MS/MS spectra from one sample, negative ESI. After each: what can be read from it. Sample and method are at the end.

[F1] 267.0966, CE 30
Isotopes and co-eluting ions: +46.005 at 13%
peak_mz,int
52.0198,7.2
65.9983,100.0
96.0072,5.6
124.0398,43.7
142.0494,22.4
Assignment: Ranked ion formulas (unconfirmed): C12H15N2O5- (100% of fragment height). The first would be C12H16N2O5 as [M-H]-. Under C12H15N2O5-: main product ions: 142.0494 C6H8NO3-, 124.0398 C6H6NO2-, 96.0072 C4H2NO2-, 65.9983 C3NO-, 52.0198 C3H2N-. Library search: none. Eluted at 0.6 min.

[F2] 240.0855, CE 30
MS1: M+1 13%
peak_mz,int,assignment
41.0043,15.6,C2HO- (C9H13NO4 lost)
45.0359,18.1,C2H5O- (C9H9NO4 lost)
65.0044,23.3,C4HO- (C7H13NO4 lost)
65.9997,80.2,C3NO- (C8H14O4 lost)
87.0089,7.2,C3H3O3- (C8H11NO2 lost)
94.0058,11.0,
95.0159,9.8,
111.0465,28.7,C6H7O2- (C5H7NO3 lost)
112.0410,14.2,C5H6NO2- (C6H8O3 lost)
120.9935,11.3,
137.9972,55.9,
139.0403,13.9,C7H7O3- (C4H7NO2 lost)
167.0376,100.0,
224.0205,9.6,
Assignment: Tentative composition C11H14NO5-. (p = 0.51). Eluted at 0.6 min.

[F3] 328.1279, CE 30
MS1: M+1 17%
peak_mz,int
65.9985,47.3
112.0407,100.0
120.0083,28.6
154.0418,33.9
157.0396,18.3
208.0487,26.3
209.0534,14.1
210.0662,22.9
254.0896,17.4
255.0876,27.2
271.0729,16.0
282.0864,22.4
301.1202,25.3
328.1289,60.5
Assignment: Neutral losses: HCN to 301.1202, C2H6O to 282.0864. No formula scored well. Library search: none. Eluted at 0.4 min.

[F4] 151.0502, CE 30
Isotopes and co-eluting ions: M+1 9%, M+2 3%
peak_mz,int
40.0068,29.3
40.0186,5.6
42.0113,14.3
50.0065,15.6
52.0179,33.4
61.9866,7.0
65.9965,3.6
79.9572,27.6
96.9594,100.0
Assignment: By mass alone: 52.0179 C3H2N-, 40.0186 C2H2N-. No formula scored well. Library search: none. Eluted at 0.5 min.

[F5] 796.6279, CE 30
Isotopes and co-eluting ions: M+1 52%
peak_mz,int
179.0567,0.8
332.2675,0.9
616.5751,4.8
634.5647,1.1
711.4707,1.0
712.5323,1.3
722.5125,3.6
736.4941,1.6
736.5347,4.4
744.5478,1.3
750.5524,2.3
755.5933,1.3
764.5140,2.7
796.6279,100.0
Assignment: Tentative composition C46H86NO9-. Eluted at 0.7 min.

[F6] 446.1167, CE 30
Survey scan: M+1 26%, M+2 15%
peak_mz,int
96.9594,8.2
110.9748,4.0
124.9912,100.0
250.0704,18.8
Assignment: Ranked ion formulas (unconfirmed): C15H28NO10S2- (100% of fragment height); C24H20N3O4S- (95% of fragment height). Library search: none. Eluted at 0.6 min.

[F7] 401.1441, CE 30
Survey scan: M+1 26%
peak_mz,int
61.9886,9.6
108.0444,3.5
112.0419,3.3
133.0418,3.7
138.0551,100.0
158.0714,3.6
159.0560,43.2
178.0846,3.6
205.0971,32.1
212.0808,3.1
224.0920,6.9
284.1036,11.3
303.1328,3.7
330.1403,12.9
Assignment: No formula scored well. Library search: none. Eluted at 0.6 min.

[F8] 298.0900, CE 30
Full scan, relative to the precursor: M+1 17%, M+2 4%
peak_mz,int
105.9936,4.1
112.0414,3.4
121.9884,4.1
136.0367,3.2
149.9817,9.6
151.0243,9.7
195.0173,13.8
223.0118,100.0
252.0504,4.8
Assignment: Ranked ion formulas (unconfirmed): C13H16NO7- (94% of fragment height). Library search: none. Eluted at 0.7 min.

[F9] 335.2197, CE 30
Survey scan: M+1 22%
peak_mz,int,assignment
43.0195,10.8,C2H3O-
59.0136,100.0,C2H3O2-
111.0827,9.9,C7H11O-
125.0967,17.2,C8H13O-
134.0735,16.8,
141.0876,12.7,
147.0794,22.3,C10H11O- (C10H20O3 lost)
161.1330,10.3,C12H17- (C8H14O4 lost)
169.0851,13.9,C9H13O3- (C11H18O lost)
201.1673,15.1,
219.1782,9.5,
253.2153,10.9,C16H29O2- (C4H2O2 lost)
255.2086,19.1,C19H27- (CH4O4 lost)
273.2189,42.3,C19H29O- (CH2O3 lost)
Assignment: Tentatively the lipid FA 20:4;O2 (C20H32O4, [M-H]-). (p = 0.52). Eluted at 0.6 min.

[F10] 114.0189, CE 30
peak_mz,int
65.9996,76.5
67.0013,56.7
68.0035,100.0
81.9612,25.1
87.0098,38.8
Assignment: Likely formula C4H5NO3 ([M-H]-, ion C4H4NO3-). Some main peaks are unassigned, so the spectrum may be mixed. Eluted at 0.6 min.

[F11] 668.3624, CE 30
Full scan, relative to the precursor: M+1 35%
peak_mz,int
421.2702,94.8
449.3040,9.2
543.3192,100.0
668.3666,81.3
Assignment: Ranked ion formulas (unconfirmed): C34H55NO10P- (100% of fragment height). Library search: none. Eluted at 0.6 min.

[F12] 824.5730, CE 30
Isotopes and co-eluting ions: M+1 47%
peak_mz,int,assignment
301.2159,4.0,C20H29O2-
750.5425,100.0,
824.5811,7.2,C46H83NO9P- (precursor)
Assignment: Likely formula C44H80NO7P ([M+CH3COO]-, ion C46H83NO9P-). (p = 0.90). Eluted at 0.7 min.

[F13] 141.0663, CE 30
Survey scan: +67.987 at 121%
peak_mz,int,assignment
41.9997,4.7,CNO- (C5H9NO lost)
59.0133,13.4,C2H3O2- (C4H6N2 lost)
65.9985,100.0,C3NO- (C3H9NO lost)
95.9345,3.3,
Assignment: Likely formula C6H10N2O2 ([M-H]-, ion C6H9N2O2-). (p = 0.77). Eluted at 0.7 min.

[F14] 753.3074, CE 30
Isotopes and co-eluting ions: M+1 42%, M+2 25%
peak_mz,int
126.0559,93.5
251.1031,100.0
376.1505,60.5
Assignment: The ion at 376.1505 would be the monomer if this is a proton-bound dimer. Ranked ion formulas (unconfirmed): C35H49N2O16- (96% of fragment height). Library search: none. Eluted at 0.6 min.

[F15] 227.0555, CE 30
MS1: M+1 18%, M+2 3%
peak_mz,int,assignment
53.0040,10.6,C3HO- (C7H10O5 lost)
80.9991,17.3,C4HO2- (C6H10O4 lost)
81.0325,11.4,
82.0061,25.5,
96.9925,24.9,C4HO3- (C6H10O3 lost)
108.0075,10.7,
110.0019,15.7,
124.0031,13.5,
125.9961,98.6,
126.0321,45.3,
137.0214,14.8,
154.0242,100.0,
155.0345,39.2,C7H7O4- (C3H4O2 lost)
199.0236,12.5,C8H7O6- (C2H4 lost)
Assignment: Likely formula C10H12O6 ([M-H]-, ion C10H11O6-). (p = 0.97). Eluted at 0.5 min.
Possible structures for C10H12O6 [M-H]- (probability): CCOC(=O)C=C1OC(=O)C(O)=C1OCC (0.10); CCOC(=O)c1cc(O)c(C(=O)OCC)o1 (in silico) (0.09); not listed (0.81)

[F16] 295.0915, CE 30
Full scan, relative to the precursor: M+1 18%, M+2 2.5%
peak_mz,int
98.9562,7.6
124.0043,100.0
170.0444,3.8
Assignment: [M+CH3COO]- of C11H12N2O4; best candidate, uncertain: diethyl (E)-2,4-dicyanopent-2-enedioate, CCOC(=O)C(C#N)=CC(C#N)C(=O)OCC. This ion alone may not settle the call. (p = 0.68). Eluted at 0.4 min.

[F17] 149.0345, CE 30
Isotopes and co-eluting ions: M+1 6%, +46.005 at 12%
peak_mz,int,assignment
41.9990,23.0,CNO- (C6H5NO lost)
50.0029,30.4,C3N- (C4H5NO2 lost)
52.0201,5.2,C3H2N- (C4H3NO2 lost)
63.0117,3.8,
65.0146,100.0,C3HN2- (C4H4O2 lost)
78.0338,11.7,C5H4N- (C2HNO2 lost)
79.9577,13.4,
98.9565,3.6,
105.0435,20.9,
149.0342,28.6,C7H5N2O2- (precursor)
Assignment: Tentative composition C7H5N2O2-. This ion alone may not settle the call. (p = 0.67). Eluted at 0.6 min.

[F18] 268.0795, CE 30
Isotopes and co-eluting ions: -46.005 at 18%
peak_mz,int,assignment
59.0131,3.1,
65.9985,100.0,C3NO-
71.0141,5.3,C3H3O2- (C9H11NO4 lost)
83.0130,3.1,
97.0285,6.9,C5H5O2- (C7H9NO4 lost)
112.0395,67.9,C5H6NO2- (C7H8O4 lost)
Assignment: Tentative composition C12H14NO6-. This ion alone may not settle the call. (p = 0.57). Eluted at 0.6 min.

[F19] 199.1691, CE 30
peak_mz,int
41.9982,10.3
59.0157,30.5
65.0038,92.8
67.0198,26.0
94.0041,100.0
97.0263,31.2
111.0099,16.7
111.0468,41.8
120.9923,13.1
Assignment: Tentative composition C12H23O2-. This scan alone may not settle the call. Some main peaks are unassigned, so the spectrum may be mixed. The spectrum may be mixed. Eluted at 0.7 min.

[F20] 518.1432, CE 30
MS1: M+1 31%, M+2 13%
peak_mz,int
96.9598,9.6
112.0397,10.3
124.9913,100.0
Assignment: Ranked ion formulas (unconfirmed): C32H24NO4S- (100% of fragment height). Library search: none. Eluted at 0.6 min.

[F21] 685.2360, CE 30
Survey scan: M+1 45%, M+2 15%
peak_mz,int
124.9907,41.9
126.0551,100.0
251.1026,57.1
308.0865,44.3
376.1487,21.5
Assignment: Ranked ion formulas (unconfirmed): C23H45N2O19S- (100% of fragment height). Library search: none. Eluted at 0.6 min.

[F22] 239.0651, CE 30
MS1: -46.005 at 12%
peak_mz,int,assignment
65.9984,100.0,C3NO- (C7H11NO4 lost)
74.9901,5.5,
95.0138,4.0,
106.9996,4.4,C2H3O5- (C8H8N2 lost)
112.0386,14.6,C5H6NO2- (C5H5NO3 lost)
122.0226,12.7,
124.0402,3.0,
136.0037,3.6,
180.0294,3.3,
206.9933,4.1,
223.0282,40.5,
Assignment: Tentative composition C10H11N2O5-. This ion alone may not settle the call. (p = 0.53). Eluted at 0.6 min.

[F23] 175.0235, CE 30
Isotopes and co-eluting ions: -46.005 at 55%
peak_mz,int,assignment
41.0020,25.4,C2HO- (C4H6O5 lost)
43.0200,32.5,C2H3O- (C4H4O5 lost)
44.9977,87.1,CHO2- (C5H6O4 lost)
55.0202,8.8,C3H3O- (C3H4O5 lost)
57.0368,50.9,
59.0136,22.8,C2H3O2- (C4H4O4 lost)
69.0323,3.3,
83.0130,18.1,C4H3O2- (C2H4O4 lost)
87.0080,33.3,C3H3O3- (C3H4O3 lost)
87.0164,7.4,
98.9564,11.8,
106.0423,100.0,
119.0466,23.8,
148.0759,9.6,
Assignment: Tentative composition C6H7O6-. This scan alone may not settle the call. (p = 0.73). Eluted at 0.7 min.

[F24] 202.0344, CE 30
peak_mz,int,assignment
41.0031,3.4,
43.0183,10.9,C2H3O- (C5H5NO5 lost)
44.9990,32.4,CHO2- (C6H7NO4 lost)
55.0215,3.8,
57.0341,28.8,C3H5O- (C4H3NO5 lost)
59.0135,25.6,C2H3O2- (C5H5NO4 lost)
71.0152,5.2,C3H3O2- (C4H5NO4 lost)
83.0130,7.7,C4H3O2- (C3H5NO4 lost)
85.0280,4.7,C4H5O2- (C3H3NO4 lost)
87.0082,100.0,C3H3O3- (C4H5NO3 lost)
111.0075,17.2,C5H3O3- (C2H5NO3 lost)
129.0188,8.0,C5H5O4- (C2H3NO2 lost)
Assignment: Likely formula C7H9NO6 ([M-H]-, ion C7H8NO6-). (p = 0.72). Eluted at 0.7 min.

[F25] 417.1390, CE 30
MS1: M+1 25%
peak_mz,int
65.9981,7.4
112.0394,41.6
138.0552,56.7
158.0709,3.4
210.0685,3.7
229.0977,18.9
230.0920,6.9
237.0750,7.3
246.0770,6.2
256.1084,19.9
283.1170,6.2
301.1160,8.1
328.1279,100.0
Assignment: Ranked ion formulas (unconfirmed): C19H21N4O7- (100% of fragment height). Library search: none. Eluted at 0.4 min.

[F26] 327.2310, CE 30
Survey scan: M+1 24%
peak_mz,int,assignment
59.0137,100.0,C2H3O2-
65.9975,6.0,
67.0551,5.5,C5H7-
121.0991,9.8,
135.1154,13.1,
147.1156,5.8,
183.0069,22.4,
184.0196,10.6,
229.1871,5.8,
255.2081,11.2,
281.2477,5.6,
283.2393,12.9,C21H31- (CO2 lost)
303.2333,8.3,
309.1760,5.0,
Assignment: Tentatively the lipid FA 22:6 (C22H32O2, [M-H]-). (p = 0.55). Eluted at 0.6 min.

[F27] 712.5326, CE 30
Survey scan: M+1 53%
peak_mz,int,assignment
59.0146,1.0,C2H3O2-
89.0216,3.1,
119.0331,4.3,C4H7O4-
156.0657,1.2,C7H10NO3-
179.0549,3.1,C6H11O6-
274.0827,1.6,
395.2530,3.3,
509.4417,7.5,
509.4651,3.7,
532.4559,4.6,
532.4819,21.7,C38H62N- (C2H12O9 lost)
550.4605,7.4,C37H60NO2- (C3H14O7 lost)
550.4893,3.1,C34H64NO4- (C6H10O5 lost)
712.5317,100.0,C40H74NO9- (precursor)
Assignment: Probably HexCer 34:2;O3, C40H75NO9, as [M-H]-. (p = 0.79). Eluted at 0.7 min.

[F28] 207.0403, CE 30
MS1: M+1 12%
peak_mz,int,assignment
65.9985,59.4,C3NO- (C6H7NO3 lost)
79.0063,3.9,
79.9572,4.1,
80.0139,28.6,C4H2NO- (C5H5NO3 lost)
96.0075,3.3,
107.0001,100.0,
108.0078,28.1,
122.9959,20.9,
150.9918,4.9,
151.9979,25.3,
180.0284,10.6,C8H6NO4- (HCN lost)
Assignment: Likely formula C9H8N2O4 ([M-H]-, ion C9H7N2O4-). (p = 0.74). Eluted at 0.4 min.

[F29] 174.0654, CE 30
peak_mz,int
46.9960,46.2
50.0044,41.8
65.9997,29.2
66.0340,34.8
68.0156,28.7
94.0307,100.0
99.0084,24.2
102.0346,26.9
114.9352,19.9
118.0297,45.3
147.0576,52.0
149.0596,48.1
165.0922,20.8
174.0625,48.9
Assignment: By mass alone: 68.0156 C3H2NO-. Ranked ion formulas (unconfirmed): C9H8N3O- (70% of fragment height). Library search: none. The spectrum may be mixed. Eluted at 0.6 min.

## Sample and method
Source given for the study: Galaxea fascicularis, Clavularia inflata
Instrument: ABI Sciex 6600 TripleTOF
Sample metadata: treatment: control (27 °C); material: whole coral holobiont; method: HILIC, negative mode; time: 72 h; chromatography: HILIC; ACQUITY UPLC BEH Amide (100 x 2.1mm,1.7um)
Study: Lineage-Specific Thermal Tolerance Mechanisms in Stony and Soft Corals: Insights from Photophysiology and Metabolomics
Accession: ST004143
